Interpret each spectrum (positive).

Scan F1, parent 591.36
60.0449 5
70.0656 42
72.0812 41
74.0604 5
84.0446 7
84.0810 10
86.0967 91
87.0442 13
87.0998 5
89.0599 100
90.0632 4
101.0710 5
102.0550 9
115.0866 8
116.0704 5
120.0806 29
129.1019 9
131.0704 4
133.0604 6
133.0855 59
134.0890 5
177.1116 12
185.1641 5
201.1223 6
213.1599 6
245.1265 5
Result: By mass alone: 120.0806 C8H10N+, 115.0866 C5H11N2O+, 102.0550 C4H8NO2+, 101.0710 C4H9N2O+, 89.0599 C4H9O2+, 87.0442 C4H7O2+, 86.0967 C5H12N+, 84.0810 C5H10N+, 84.0446 C4H6NO+, 74.0604 C3H8NO+, 72.0812 C4H10N+, 70.0656 C4H8N+. Retention time: 9.7 min.

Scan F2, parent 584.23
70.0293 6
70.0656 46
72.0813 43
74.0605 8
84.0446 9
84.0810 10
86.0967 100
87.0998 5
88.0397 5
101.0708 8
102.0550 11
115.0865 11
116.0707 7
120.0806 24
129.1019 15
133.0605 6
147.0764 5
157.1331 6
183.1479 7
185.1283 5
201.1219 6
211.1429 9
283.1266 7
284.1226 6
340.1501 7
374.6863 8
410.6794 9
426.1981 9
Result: By mass alone: 120.0806 C8H10N+, 116.0707 C5H10NO2+, 115.0865 C5H11N2O+, 102.0550 C4H8NO2+, 101.0708 C4H9N2O+, 88.0397 C3H6NO2+, 86.0967 C5H12N+, 84.0810 C5H10N+, 84.0446 C4H6NO+, 74.0605 C3H8NO+, 72.0813 C4H10N+, 70.0656 C4H8N+, 70.0293 C3H4NO+. Retention time: 9.7 min.

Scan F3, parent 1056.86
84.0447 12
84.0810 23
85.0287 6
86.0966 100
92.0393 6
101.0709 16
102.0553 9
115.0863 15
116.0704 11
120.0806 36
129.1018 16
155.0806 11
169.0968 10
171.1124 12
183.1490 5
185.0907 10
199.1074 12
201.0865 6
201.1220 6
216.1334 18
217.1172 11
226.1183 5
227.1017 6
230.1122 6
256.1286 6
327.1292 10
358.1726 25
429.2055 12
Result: By mass alone: 120.0806 C8H10N+, 116.0704 C5H10NO2+, 115.0863 C5H11N2O+, 102.0553 C4H8NO2+, 101.0709 C4H9N2O+, 86.0966 C5H12N+, 85.0287 C4H5O2+, 84.0810 C5H10N+, 84.0447 C4H6NO+. Retention time: 9.8 min.

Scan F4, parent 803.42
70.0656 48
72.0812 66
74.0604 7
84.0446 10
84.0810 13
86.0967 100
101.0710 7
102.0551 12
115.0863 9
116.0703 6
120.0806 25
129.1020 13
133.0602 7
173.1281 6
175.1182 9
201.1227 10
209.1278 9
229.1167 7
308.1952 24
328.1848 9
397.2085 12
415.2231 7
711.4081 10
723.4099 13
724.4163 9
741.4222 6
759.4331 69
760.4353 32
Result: By mass alone: 120.0806 C8H10N+, 116.0703 C5H10NO2+, 115.0863 C5H11N2O+, 102.0551 C4H8NO2+, 101.0710 C4H9N2O+, 86.0967 C5H12N+, 84.0810 C5H10N+, 84.0446 C4H6NO+, 74.0604 C3H8NO+, 72.0812 C4H10N+, 70.0656 C4H8N+. Retention time: 9.7 min.

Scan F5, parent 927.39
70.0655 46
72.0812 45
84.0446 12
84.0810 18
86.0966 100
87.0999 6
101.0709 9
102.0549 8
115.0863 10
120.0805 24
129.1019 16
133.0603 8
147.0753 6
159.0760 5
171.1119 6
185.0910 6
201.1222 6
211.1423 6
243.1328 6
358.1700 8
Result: By mass alone: 120.0805 C8H10N+, 115.0863 C5H11N2O+, 102.0549 C4H8NO2+, 101.0709 C4H9N2O+, 86.0966 C5H12N+, 84.0810 C5H10N+, 84.0446 C4H6NO+, 72.0812 C4H10N+, 70.0655 C4H8N+. Retention time: 9.8 min.

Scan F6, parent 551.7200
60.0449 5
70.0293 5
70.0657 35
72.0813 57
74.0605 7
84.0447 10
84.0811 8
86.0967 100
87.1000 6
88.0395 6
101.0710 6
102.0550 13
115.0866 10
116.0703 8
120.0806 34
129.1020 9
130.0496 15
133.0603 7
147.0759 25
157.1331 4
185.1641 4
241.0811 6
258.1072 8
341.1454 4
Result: By mass alone: 130.0496 C5H8NO3+, 120.0806 C8H10N+, 116.0703 C5H10NO2+, 115.0866 C5H11N2O+, 102.0550 C4H8NO2+, 101.0710 C4H9N2O+, 88.0395 C3H6NO2+, 86.0967 C5H12N+, 84.0811 C5H10N+, 84.0447 C4H6NO+, 74.0605 C3H8NO+, 72.0813 C4H10N+, 70.0657 C4H8N+, 70.0293 C3H4NO+. Retention time: 9.8 min.

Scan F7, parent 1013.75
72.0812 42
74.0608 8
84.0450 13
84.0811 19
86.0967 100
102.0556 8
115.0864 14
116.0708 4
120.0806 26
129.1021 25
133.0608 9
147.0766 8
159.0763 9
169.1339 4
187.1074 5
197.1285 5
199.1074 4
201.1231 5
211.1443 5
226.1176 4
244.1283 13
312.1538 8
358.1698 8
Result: By mass alone: 159.0763 C6H11N2O3+, 147.0766 C5H11N2O3+, 120.0806 C8H10N+, 115.0864 C5H11N2O+, 102.0556 C4H8NO2+, 86.0967 C5H12N+, 84.0811 C5H10N+, 84.0450 C4H6NO+, 74.0608 C3H8NO+, 72.0812 C4H10N+. Retention time: 9.8 min.

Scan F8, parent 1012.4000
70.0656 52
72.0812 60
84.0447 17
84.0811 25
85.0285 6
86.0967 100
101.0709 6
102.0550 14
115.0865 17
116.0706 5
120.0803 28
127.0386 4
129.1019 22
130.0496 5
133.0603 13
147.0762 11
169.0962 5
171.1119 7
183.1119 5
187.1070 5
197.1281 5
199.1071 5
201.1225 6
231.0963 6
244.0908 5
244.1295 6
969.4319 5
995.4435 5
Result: By mass alone: 147.0762 C5H11N2O3+, 116.0706 C5H10NO2+, 115.0865 C5H11N2O+, 102.0550 C4H8NO2+, 101.0709 C4H9N2O+, 86.0967 C5H12N+, 85.0285 C4H5O2+, 84.0811 C5H10N+, 84.0447 C4H6NO+, 72.0812 C4H10N+, 70.0656 C4H8N+. Retention time: 9.7 min.

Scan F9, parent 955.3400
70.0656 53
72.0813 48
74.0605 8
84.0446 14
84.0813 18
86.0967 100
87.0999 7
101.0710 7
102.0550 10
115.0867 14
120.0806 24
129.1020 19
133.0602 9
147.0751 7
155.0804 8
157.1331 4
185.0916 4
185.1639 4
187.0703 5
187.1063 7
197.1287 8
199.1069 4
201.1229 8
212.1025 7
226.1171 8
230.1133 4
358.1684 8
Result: By mass alone: 120.0806 C8H10N+, 115.0867 C5H11N2O+, 102.0550 C4H8NO2+, 101.0710 C4H9N2O+, 86.0967 C5H12N+, 84.0813 C5H10N+, 84.0446 C4H6NO+, 74.0605 C3H8NO+, 72.0813 C4H10N+, 70.0656 C4H8N+. Retention time: 9.7 min.

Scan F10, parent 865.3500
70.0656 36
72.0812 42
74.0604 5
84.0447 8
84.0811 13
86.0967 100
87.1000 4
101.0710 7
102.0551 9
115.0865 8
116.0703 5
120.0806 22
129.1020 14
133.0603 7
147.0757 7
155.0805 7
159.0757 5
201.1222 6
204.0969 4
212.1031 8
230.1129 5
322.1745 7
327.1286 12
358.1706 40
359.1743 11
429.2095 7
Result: By mass alone: 120.0806 C8H10N+, 116.0703 C5H10NO2+, 115.0865 C5H11N2O+, 102.0551 C4H8NO2+, 101.0710 C4H9N2O+, 86.0967 C5H12N+, 84.0811 C5H10N+, 84.0447 C4H6NO+, 74.0604 C3H8NO+, 72.0812 C4H10N+, 70.0656 C4H8N+. Retention time: 9.8 min.

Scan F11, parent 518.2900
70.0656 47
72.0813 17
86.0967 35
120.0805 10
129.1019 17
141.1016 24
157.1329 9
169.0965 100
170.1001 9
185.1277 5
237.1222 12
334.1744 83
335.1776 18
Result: By mass alone: 120.0805 C8H10N+, 86.0967 C5H12N+, 72.0813 C4H10N+, 70.0656 C4H8N+. Retention time: 9.8 min.

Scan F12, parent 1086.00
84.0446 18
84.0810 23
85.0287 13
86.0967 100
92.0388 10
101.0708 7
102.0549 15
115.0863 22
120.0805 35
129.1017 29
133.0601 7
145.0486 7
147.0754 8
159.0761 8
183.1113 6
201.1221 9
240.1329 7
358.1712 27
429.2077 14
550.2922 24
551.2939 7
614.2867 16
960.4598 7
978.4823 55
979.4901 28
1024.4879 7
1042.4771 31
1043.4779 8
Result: By mass alone: 120.0805 C8H10N+, 115.0863 C5H11N2O+, 102.0549 C4H8NO2+, 101.0708 C4H9N2O+, 86.0967 C5H12N+, 85.0287 C4H5O2+, 84.0810 C5H10N+, 84.0446 C4H6NO+. Retention time: 9.7 min.

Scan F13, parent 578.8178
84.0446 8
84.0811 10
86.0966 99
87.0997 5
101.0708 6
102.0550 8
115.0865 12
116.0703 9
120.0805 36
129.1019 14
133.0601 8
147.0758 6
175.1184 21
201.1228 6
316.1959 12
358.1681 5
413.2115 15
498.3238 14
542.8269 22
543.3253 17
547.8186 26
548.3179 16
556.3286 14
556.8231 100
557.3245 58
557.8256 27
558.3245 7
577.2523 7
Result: By mass alone: 120.0805 C8H10N+, 116.0703 C5H10NO2+, 115.0865 C5H11N2O+, 102.0550 C4H8NO2+, 101.0708 C4H9N2O+, 86.0966 C5H12N+, 84.0811 C5H10N+, 84.0446 C4H6NO+. Retention time: 9.7 min.

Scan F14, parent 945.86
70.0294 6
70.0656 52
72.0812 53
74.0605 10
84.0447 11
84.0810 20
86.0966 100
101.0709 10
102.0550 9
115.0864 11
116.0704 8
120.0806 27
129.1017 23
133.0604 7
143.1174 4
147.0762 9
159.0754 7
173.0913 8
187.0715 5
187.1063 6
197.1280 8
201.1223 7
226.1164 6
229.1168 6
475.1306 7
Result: By mass alone: 147.0762 C5H11N2O3+, 120.0806 C8H10N+, 116.0704 C5H10NO2+, 115.0864 C5H11N2O+, 102.0550 C4H8NO2+, 101.0709 C4H9N2O+, 86.0966 C5H12N+, 84.0810 C5H10N+, 84.0447 C4H6NO+, 74.0605 C3H8NO+, 72.0812 C4H10N+, 70.0656 C4H8N+, 70.0294 C3H4NO+. Retention time: 9.8 min.

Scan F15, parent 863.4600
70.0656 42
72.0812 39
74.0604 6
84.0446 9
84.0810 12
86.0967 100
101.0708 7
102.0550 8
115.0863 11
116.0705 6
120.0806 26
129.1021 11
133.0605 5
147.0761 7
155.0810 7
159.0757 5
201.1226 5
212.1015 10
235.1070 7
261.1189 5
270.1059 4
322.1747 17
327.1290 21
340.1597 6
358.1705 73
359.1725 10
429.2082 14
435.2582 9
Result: By mass alone: 147.0761 C5H11N2O3+, 120.0806 C8H10N+, 116.0705 C5H10NO2+, 115.0863 C5H11N2O+, 102.0550 C4H8NO2+, 101.0708 C4H9N2O+, 86.0967 C5H12N+, 84.0810 C5H10N+, 84.0446 C4H6NO+, 74.0604 C3H8NO+, 72.0812 C4H10N+, 70.0656 C4H8N+. Retention time: 9.8 min.

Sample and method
Organism: Nostoc punctiforme
Acquired on: Q Exactive
Study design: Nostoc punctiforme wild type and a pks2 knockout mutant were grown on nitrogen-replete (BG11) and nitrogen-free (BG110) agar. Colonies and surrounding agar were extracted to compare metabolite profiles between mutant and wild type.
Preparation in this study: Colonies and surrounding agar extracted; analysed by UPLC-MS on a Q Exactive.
Extract: agar surrounding colonies
Strain: ATCC 29133 (PCC 73102)
Genotype: pks2 knockout
Study: Nostoc punctiforme ATCC 29133
